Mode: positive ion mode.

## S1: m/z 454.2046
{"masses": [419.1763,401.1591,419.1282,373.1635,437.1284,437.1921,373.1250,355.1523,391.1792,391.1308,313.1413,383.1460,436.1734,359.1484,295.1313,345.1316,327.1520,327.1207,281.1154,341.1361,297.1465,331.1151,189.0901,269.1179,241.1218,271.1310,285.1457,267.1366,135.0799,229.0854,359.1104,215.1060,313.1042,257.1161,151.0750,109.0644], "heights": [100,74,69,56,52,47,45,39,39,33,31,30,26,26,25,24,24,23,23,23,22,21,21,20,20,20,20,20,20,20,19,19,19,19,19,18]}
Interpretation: Fragments with one fitting formula: 151.0750 C9H11O2+, 135.0799 C9H11O+, 109.0644 C7H9O+. Retention 294 s.

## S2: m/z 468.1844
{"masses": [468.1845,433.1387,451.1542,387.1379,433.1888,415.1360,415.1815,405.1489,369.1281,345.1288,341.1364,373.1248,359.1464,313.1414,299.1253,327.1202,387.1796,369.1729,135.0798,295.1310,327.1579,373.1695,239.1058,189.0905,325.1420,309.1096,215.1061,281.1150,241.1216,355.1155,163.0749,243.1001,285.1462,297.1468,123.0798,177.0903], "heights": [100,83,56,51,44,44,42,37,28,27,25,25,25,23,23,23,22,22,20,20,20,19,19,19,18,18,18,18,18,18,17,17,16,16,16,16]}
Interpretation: Fragments with one fitting formula: 135.0798 C9H11O+, 123.0798 C8H11O+. Retention 301 s.

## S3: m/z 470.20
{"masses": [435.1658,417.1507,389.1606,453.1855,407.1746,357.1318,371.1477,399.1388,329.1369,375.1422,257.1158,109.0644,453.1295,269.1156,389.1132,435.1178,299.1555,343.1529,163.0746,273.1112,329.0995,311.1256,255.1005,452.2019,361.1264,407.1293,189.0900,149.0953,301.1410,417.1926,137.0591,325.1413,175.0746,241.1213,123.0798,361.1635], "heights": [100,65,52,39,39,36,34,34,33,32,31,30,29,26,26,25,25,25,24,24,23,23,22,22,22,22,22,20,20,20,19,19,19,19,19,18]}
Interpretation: Fragments with one fitting formula: 149.0953 C10H13O+, 137.0591 C8H9O2+, 123.0798 C8H11O+, 109.0644 C7H9O+. Retention 294 s.

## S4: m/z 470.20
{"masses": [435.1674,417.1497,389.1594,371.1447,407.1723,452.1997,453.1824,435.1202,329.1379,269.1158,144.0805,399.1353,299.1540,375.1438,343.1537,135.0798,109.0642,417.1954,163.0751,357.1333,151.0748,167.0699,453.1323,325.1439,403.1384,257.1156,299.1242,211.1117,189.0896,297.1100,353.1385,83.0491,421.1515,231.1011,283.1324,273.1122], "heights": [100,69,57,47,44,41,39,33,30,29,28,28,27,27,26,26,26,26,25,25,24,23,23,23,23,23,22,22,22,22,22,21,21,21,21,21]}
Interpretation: Fragments with one fitting formula: 167.0699 C9H11O3+, 151.0748 C9H11O2+, 144.0805 C10H10N+, 135.0798 C9H11O+, 109.0642 C7H9O+, 83.0491 C5H7O+. Retention 300 s.

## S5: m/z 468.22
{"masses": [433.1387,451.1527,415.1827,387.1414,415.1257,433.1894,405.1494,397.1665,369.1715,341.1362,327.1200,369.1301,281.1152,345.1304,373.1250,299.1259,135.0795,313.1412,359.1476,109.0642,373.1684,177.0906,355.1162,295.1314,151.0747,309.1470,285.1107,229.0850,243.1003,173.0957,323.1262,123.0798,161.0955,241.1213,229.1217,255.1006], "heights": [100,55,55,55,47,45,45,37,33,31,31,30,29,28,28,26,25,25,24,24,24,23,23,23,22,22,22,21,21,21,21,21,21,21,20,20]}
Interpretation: Fragments with one fitting formula: 151.0747 C9H11O2+, 135.0795 C9H11O+, 123.0798 C8H11O+, 109.0642 C7H9O+. Retention 295 s.

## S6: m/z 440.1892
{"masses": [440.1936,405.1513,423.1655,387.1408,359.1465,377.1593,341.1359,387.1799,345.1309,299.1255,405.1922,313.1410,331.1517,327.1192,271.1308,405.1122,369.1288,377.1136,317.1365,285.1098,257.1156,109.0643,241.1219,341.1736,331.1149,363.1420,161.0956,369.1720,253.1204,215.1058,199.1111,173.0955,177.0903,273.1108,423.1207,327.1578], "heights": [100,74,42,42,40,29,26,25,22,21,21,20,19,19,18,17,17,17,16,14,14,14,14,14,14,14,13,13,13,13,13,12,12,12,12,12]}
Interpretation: Fragments with one fitting formula: 109.0643 C7H9O+. Retention 299 s.

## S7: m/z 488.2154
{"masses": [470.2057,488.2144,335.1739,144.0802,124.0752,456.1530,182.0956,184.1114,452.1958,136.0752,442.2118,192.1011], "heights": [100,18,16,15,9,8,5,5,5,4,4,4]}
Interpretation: Fragments with one fitting formula: 144.0802 C10H10N+, 124.0752 C7H10NO+. Retention 291 s.

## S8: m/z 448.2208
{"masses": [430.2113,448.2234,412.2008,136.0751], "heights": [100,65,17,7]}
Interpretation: Fragments with one fitting formula: 136.0751 C8H10NO+. Retention 294 s.

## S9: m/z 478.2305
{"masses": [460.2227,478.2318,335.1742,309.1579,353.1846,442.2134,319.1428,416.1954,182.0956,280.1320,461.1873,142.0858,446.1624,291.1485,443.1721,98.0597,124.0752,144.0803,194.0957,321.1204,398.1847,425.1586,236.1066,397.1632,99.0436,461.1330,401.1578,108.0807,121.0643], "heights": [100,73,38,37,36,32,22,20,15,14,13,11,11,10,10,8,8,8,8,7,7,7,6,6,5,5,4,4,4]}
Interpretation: Fragments with one fitting formula: 144.0803 C10H10N+, 142.0858 C7H12NO2+, 124.0752 C7H10NO+, 99.0436 C5H7O2+, 98.0597 C5H8NO+. Retention 297 s.

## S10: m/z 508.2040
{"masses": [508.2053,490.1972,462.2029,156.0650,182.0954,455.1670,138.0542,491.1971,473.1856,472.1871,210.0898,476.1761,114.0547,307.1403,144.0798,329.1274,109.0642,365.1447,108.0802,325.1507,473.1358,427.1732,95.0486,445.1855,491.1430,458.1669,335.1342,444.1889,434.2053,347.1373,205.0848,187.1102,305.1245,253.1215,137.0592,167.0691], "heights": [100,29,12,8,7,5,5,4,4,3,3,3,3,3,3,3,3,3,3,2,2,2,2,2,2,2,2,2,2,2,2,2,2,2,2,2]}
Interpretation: Fragments with one fitting formula: 156.0650 C7H10NO3+, 144.0798 C10H10N+, 138.0542 C7H8NO2+, 137.0592 C8H9O2+, 114.0547 C5H8NO2+, 109.0642 C7H9O+, 108.0802 C7H10N+, 95.0486 C6H7O+. Retention 300 s.

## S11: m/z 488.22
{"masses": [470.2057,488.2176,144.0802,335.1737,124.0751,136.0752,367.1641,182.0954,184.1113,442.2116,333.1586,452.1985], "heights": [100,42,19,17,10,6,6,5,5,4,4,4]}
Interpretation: Fragments with one fitting formula: 144.0802 C10H10N+, 136.0752 C8H10NO+, 124.0751 C7H10NO+. Retention 298 s.

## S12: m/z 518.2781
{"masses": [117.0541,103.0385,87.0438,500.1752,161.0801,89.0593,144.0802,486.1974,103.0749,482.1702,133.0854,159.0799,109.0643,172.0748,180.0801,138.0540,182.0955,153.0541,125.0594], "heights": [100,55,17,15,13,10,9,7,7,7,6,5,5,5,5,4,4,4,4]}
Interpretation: Fragments with one fitting formula: 161.0801 C7H13O4+, 144.0802 C10H10N+, 133.0854 C6H13O3+, 117.0541 C5H9O3+, 103.0749 C5H11O2+, 103.0385 C4H7O3+, 89.0593 C4H9O2+, 87.0438 C4H7O2+. Retention 293 s.

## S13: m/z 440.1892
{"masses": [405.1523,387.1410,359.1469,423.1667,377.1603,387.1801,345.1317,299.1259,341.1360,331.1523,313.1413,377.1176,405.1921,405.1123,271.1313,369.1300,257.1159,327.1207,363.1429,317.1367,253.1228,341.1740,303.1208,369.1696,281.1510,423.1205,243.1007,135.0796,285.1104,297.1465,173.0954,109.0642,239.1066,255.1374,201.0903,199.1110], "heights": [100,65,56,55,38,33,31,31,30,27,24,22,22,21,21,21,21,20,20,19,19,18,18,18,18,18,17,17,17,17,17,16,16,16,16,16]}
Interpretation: Fragments with one fitting formula: 135.0796 C9H11O+, 109.0642 C7H9O+. Retention 293 s.

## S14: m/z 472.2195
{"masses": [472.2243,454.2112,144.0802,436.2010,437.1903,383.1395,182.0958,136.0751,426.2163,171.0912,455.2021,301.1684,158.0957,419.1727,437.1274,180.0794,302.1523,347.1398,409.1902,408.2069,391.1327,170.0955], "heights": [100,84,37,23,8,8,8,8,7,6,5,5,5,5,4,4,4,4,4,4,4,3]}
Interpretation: Fragments with one fitting formula: 171.0912 C11H11N2+, 158.0957 C11H12N+, 144.0802 C10H10N+, 136.0751 C8H10NO+. Retention 300 s.

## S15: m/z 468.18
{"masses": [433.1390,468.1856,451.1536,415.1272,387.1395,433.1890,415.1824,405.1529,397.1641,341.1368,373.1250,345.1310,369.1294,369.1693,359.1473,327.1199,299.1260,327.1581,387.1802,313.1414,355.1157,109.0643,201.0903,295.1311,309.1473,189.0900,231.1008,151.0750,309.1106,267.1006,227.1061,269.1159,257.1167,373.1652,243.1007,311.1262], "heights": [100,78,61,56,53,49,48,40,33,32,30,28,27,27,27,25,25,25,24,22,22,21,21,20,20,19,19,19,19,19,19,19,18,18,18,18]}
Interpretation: Likely metal adduct ion. Retention 294 s.

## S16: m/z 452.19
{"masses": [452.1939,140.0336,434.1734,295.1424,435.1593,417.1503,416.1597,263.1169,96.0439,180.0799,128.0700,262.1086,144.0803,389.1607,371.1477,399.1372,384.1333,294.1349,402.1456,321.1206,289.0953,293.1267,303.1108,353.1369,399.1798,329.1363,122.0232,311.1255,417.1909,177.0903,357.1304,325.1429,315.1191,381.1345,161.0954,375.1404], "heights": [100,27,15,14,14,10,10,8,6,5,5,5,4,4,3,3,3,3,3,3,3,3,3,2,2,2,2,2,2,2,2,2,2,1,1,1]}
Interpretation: Fragments with one fitting formula: 144.0803 C10H10N+, 140.0336 C6H6NO3+, 128.0700 C6H10NO2+, 96.0439 C5H6NO+. Retention 293 s.

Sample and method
Source given for the study: environmental samples
MS platform: Q Exactive
Setting: Amazon rain-forest soil
Method: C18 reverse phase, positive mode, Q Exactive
Material: soil dissolved organic matter
Extract: solid phase extraction (PPL), methanol
Study: Soil DOM
Accession: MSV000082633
